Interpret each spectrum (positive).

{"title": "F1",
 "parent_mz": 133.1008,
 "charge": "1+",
 "msms": [[51.939,0.22],[55.934,0.09],[57.942,0.06],[59.931,1.00],[65.039,0.09,"C5H5+ (C5H8 lost)"],[67.053,0.11,"C5H7+ (C5H6 lost)"],[68.935,0.49],[69.935,0.10],[70.066,0.09],[71.930,0.25],[72.936,0.06],[74.927,0.06],[75.066,0.04],[76.931,0.16],[77.038,0.28,"C6H5+ (C4H8 lost)"],[78.048,0.06],[79.054,0.54,"C6H7+ (C4H6 lost)"],[91.054,0.84,"C7H7+ (C3H6 lost)"],[100.926,0.05],[103.054,0.07,"C8H7+ (C2H6 lost)"],[104.063,0.08],[105.071,0.77,"C8H9+ (C2H4 lost)"],[105.105,0.02],[106.066,0.06],[117.070,0.06,"C9H9+ (CH4 lost)"]]}
Call: Composition C10H13+; not identified further.

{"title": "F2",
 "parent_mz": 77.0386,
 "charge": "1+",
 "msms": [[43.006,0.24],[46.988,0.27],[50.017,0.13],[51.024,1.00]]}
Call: Composition C6H5+; not identified further. May be an in-source fragment.

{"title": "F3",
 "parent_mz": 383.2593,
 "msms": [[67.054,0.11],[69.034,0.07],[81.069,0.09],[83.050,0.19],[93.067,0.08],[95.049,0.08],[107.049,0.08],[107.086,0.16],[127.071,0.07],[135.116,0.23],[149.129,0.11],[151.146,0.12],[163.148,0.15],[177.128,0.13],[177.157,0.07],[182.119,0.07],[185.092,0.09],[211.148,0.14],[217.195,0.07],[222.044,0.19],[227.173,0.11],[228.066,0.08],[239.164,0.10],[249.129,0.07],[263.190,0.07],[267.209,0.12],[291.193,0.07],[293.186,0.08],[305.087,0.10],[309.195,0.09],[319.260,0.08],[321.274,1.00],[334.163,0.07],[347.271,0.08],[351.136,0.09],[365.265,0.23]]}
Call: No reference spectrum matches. Formula: undetermined. By mass alone: 163.148 C12H19+, 135.116 C10H15+, 107.086 C8H11+, 107.049 C7H7O+, 69.034 C4H5O+, 67.054 C5H7+.

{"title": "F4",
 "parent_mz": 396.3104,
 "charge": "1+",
 "msms": [[46.066,1.00,"C2H8N+"],[60.043,0.05,"C2H6NO+"],[67.053,0.04],[85.028,0.29,"C4H5O2+"],[86.095,0.05],[89.059,0.10],[95.086,0.06,"C7H11+"],[100.109,0.09],[107.087,0.06],[119.078,0.04],[125.133,0.04],[128.140,0.06],[135.116,0.05,"C10H15+"],[137.095,0.10,"C9H13O+"],[144.101,0.07,"C7H14NO2+"],[146.979,0.04],[155.083,0.07],[165.160,0.04],[213.125,0.05],[219.137,0.06],[226.997,0.04],[239.149,0.04],[253.214,0.12],[255.171,0.04],[283.204,0.04],[287.173,0.04],[303.228,0.05],[303.788,0.04],[316.107,0.04],[337.238,0.09,"C20H33O4+ (C3H9N lost)"],[338.139,0.06],[364.179,0.06],[364.884,0.04],[378.266,0.04],[378.289,0.04],[396.309,0.16,"C23H42NO4+ (precursor)"]]}
Call: Ion formula probably C23H42NO4+. Class: Fatty Acyls.

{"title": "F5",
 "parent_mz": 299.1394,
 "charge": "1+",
 "msms": [[43.056,0.17],[55.055,0.21,"C4H7+"],[56.050,0.58,"C3H6N+"],[57.034,0.05,"C3H5O+"],[57.071,0.15],[60.044,0.07,"C2H6NO+"],[67.054,0.18,"C5H7+"],[69.069,0.33,"C5H9+"],[71.049,0.05,"C4H7O+"],[71.086,0.09,"C5H11+"],[72.044,0.08,"C3H6NO+"],[74.060,0.06,"C3H8NO+"],[79.054,0.07,"C6H7+"],[81.070,0.31,"C6H9+"],[82.064,0.07,"C5H8N+"],[83.086,0.39,"C6H11+"],[86.060,0.10,"C4H8NO+"],[93.069,0.12,"C7H9+"],[95.086,0.20,"C7H11+"],[97.101,0.14,"C7H13+"],[107.085,0.13,"C8H11+"],[109.101,0.09,"C8H13+"],[111.116,0.05],[121.102,0.12,"C9H13+"],[129.072,0.05],[131.085,0.06,"C10H11+"],[212.126,0.08],[238.254,0.05],[252.266,0.52],[253.134,0.05,"C16H17N2O+ (CH2O2 lost)"],[257.126,0.10],[263.200,0.05],[264.267,0.35],[271.142,0.24],[282.277,1.00],[299.137,0.51,"C17H19N2O3+ (precursor)"]]}
Call: Ion formula probably C17H19N2O3+. This spectrum alone may not be enough to confirm it.

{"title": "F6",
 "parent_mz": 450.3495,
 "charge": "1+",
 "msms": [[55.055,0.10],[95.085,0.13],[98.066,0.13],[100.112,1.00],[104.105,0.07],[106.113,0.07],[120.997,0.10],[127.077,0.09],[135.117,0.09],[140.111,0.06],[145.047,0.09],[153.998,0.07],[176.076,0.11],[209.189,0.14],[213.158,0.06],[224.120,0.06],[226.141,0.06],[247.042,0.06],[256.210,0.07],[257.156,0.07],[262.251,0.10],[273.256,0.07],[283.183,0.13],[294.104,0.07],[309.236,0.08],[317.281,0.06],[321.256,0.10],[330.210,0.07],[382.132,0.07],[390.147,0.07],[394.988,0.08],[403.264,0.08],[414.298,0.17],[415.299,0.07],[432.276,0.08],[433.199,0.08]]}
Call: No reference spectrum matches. Formula: undetermined. By mass alone: 135.117 C10H15+, 100.112 C6H14N+, 55.055 C4H7+.

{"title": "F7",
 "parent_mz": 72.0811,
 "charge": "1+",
 "msms": [[42.035,0.37,"C2H4N+ (C2H6 lost)"],[44.050,1.00,"C2H6N+ (C2H4 lost)"],[53.137,0.04],[55.054,0.22,"C4H7+ (NH3 lost)"],[55.935,0.12],[55.956,0.34],[56.049,0.18,"C3H6N+ (CH4 lost)"],[57.058,0.04],[70.064,0.16],[72.080,0.28,"C4H10N+ (precursor)"]]}
Call: Ion formula probably C4H10N+.

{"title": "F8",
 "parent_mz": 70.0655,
 "msms": [[41.039,0.57,"C3H5+ (CH3N lost)"],[42.035,0.55,"C2H4N+ (C2H4 lost)"],[42.065,0.02],[43.054,0.33,"C3H7+ (HCN lost)"],[70.065,1.00,"C4H8N+ (precursor)"]]}
Call: Ion C4H8N+, likely [M+H]+ of C4H7N; structure open.
Structure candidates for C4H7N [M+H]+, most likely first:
Butyronitrile, CCCC#N, p=34%
1-Pyrroline, C1=NCCC1, p=4%
not listed, p=62%

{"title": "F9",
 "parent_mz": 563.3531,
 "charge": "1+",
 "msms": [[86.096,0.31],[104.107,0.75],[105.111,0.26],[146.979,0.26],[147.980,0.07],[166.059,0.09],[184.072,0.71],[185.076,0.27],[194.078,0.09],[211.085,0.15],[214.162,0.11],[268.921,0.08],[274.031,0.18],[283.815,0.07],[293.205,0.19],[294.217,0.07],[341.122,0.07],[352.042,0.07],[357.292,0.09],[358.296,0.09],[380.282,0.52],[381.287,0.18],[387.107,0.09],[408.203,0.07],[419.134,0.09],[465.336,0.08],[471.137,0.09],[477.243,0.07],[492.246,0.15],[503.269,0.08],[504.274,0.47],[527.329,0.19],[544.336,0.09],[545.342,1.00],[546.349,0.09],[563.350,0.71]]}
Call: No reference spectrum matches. Formula: undetermined. Losses from the precursor: H2O to 545.342. By mass alone: 104.107 C5H14NO+, 86.096 C5H12N+. Possible markers: 104.107 (choline).

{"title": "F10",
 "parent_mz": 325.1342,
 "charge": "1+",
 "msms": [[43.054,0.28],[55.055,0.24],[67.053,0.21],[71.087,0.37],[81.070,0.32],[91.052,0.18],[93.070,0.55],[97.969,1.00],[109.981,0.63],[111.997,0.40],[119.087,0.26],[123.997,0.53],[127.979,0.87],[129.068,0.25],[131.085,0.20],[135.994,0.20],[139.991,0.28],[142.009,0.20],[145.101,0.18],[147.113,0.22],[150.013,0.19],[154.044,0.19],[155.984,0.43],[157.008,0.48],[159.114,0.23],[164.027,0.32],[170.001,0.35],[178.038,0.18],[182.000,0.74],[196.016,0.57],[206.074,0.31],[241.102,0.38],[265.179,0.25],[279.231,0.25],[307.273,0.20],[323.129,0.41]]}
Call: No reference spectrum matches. Formula: undetermined. By mass alone: 147.113 C6H15N2O2+, 145.101 C11H13+, 131.085 C10H11+, 93.070 C7H9+, 81.070 C6H9+, 67.053 C5H7+, 55.055 C4H7+, 43.054 C3H7+.

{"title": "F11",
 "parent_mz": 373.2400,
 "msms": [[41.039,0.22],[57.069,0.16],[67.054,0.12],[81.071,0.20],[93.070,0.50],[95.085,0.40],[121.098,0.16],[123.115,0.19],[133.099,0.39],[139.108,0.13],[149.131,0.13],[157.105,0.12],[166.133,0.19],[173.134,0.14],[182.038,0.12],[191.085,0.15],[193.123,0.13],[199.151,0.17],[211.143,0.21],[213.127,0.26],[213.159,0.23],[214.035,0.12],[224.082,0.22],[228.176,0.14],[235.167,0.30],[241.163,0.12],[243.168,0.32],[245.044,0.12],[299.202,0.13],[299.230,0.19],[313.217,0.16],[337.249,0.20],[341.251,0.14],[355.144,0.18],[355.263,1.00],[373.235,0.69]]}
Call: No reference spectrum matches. Formula: undetermined. By mass alone: 166.133 C9H16N3+, 95.085 C7H11+, 93.070 C7H9+, 67.054 C5H7+, 41.039 C3H5+.

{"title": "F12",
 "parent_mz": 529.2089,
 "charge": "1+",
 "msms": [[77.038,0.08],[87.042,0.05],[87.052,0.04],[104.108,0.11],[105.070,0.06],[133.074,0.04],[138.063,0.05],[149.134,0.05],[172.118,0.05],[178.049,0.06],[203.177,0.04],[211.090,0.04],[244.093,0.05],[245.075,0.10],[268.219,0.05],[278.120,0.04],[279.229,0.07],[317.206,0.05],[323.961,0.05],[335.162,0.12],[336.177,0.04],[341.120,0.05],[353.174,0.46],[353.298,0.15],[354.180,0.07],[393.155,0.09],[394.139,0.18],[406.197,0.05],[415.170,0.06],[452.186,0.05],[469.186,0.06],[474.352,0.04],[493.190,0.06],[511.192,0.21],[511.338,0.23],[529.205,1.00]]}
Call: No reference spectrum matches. Formula: undetermined. Losses from the precursor: 2 H2O to 493.190. By mass alone: 105.070 C8H9+.

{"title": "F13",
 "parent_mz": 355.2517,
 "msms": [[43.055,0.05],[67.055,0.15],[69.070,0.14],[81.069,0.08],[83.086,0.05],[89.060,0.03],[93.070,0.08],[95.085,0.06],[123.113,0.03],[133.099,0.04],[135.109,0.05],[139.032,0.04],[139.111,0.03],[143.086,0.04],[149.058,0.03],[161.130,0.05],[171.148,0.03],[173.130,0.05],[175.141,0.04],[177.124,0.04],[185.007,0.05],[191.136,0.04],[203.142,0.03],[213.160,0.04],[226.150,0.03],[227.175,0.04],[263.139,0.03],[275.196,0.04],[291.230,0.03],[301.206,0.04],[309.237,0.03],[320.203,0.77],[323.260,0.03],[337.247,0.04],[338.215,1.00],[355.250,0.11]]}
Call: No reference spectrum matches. Formula: undetermined. By mass alone: 95.085 C7H11+, 93.070 C7H9+, 81.069 C6H9+, 69.070 C5H9+.

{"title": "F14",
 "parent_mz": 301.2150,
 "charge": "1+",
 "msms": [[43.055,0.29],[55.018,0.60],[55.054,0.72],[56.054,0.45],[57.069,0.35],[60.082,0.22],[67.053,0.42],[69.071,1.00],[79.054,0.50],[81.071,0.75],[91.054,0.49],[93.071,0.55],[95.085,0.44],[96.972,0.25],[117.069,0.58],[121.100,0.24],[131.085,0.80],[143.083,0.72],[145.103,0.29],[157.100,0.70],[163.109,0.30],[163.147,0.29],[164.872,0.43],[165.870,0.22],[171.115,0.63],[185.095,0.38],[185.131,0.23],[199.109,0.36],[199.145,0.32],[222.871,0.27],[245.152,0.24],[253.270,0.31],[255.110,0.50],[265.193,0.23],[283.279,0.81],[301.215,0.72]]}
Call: Composition C20H29O2+; not identified further.

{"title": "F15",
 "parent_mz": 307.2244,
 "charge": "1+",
 "msms": [[57.070,0.12,"C4H9+"],[67.055,0.26,"C5H7+"],[79.054,0.18,"C6H7+"],[81.070,0.37,"C6H9+"],[83.086,0.27,"C6H11+"],[91.055,0.22,"C7H7+"],[95.006,0.12],[95.086,1.00,"C7H11+"],[97.100,0.12],[107.085,0.27,"C8H11+"],[109.101,0.10,"C8H13+"],[113.940,0.19],[121.102,0.34],[123.081,0.15],[125.098,0.15],[131.082,0.24],[135.115,0.17],[137.098,0.18],[147.118,0.28],[149.094,0.13],[151.068,0.10],[151.114,0.11],[159.116,0.23,"C12H15+"],[161.131,0.25],[163.108,0.22],[163.144,0.20],[167.139,0.17],[177.128,0.11],[187.110,0.14],[203.827,0.10],[219.174,0.43,"C15H23O+ (C4H8O2 lost)"],[223.109,0.12],[239.175,0.13],[271.204,0.39,"C19H27O+ (2 H2O lost)"],[275.198,0.12],[289.216,0.23,"C19H29O2+ (H2O lost)"]]}
Call: Ion formula probably C19H31O3+.

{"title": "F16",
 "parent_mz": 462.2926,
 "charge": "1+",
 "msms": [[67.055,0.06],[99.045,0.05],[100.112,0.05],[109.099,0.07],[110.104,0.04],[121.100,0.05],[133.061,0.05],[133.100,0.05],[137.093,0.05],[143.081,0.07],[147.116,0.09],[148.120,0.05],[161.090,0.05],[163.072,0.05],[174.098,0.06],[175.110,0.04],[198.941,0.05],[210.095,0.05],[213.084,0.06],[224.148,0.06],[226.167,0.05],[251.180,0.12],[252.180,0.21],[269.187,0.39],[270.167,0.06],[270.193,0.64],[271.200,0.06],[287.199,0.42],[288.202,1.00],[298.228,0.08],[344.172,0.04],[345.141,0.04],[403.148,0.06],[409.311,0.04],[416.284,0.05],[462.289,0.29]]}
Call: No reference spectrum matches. Formula: undetermined. By mass alone: 147.116 C11H15+, 143.081 C6H11N2O2+, 121.100 C9H13+, 100.112 C6H14N+, 67.055 C5H7+.

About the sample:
Sample origin: Homo sapiens
MS platform: 6545 Q-TOF LC/MS
Dataset: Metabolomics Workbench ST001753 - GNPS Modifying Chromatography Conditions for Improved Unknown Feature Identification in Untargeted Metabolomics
Tags: GNPS
